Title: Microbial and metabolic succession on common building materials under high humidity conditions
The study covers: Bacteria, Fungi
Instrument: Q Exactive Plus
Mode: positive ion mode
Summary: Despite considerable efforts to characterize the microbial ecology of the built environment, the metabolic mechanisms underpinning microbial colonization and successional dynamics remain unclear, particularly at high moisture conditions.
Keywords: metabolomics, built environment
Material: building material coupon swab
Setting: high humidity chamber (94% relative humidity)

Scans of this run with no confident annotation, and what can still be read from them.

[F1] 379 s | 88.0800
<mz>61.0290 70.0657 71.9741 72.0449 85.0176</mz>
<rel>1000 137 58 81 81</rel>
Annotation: Unassigned.

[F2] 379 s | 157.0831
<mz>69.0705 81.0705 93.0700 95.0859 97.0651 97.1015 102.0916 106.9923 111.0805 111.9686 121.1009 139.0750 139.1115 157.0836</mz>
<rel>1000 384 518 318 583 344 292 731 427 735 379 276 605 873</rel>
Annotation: Ion formula probably C6H14NaO3+. This ion alone may not settle the call. Some main peaks are unassigned, so the spectrum may be mixed.

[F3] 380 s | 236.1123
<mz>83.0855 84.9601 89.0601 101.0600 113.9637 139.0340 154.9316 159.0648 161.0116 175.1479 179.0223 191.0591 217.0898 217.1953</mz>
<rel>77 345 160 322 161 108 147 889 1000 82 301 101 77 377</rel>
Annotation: Ion formula C9H18NO6+; adduct and structure open.

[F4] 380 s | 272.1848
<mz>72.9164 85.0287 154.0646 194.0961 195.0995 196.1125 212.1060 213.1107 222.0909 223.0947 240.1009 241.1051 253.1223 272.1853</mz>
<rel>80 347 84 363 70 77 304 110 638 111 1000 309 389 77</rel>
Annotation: Ion formula probably C14H26NO4+. Some main peaks are unassigned, so the spectrum may be mixed.

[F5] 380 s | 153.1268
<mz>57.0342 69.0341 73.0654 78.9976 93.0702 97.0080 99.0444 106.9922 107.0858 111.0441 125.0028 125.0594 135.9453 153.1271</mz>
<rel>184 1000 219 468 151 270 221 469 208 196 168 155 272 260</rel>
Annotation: Ion C10H17O+, likely [M+H]+ of C10H16O; structure open.

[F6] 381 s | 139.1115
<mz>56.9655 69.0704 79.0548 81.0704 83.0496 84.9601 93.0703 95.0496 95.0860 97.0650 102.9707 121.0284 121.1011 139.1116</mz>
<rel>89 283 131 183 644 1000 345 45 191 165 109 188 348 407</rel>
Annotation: Ion formula C9H15O+; adduct and structure open.
Chance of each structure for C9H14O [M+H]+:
  Trans,cis-2,6-Nonadienal, CCC=CCCC=CC=O, p=0.14
  7-methyloct-6-en-1-yn-3-ol, C#CC(O)CCC=C(C)C, p=0.05
  CC(C)C1C=CC(=O)CC1, p=0.05
  not listed, p=0.76
Peak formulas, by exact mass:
  69.0704 C5H9+
  79.0548 C6H7+
  81.0704 C6H9+
  83.0496 C5H7O+
  93.0703 C7H9+
  95.0496 C6H7O+
  95.0860 C7H11+
  97.0650 C6H9O+
  121.1011 C9H13+
  139.1116 precursor

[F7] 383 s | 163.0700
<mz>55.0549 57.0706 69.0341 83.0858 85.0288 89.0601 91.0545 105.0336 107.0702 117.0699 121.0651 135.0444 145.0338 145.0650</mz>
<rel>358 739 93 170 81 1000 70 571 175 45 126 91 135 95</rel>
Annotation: Low-mass fragments fit 107.0702 C4H11O3+, 89.0601 C4H9O2+, 85.0288 C4H5O2+. Possible markers: 89.0601 (polyethylene glycol unit).

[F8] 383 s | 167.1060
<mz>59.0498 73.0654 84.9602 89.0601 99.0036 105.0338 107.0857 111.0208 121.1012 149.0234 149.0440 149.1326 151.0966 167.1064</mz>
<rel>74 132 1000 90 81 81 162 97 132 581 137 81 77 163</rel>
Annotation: Ion C10H15O2+, likely [M+H]+ of C10H14O2; structure open. Some main peaks are unassigned, so the spectrum may be mixed.
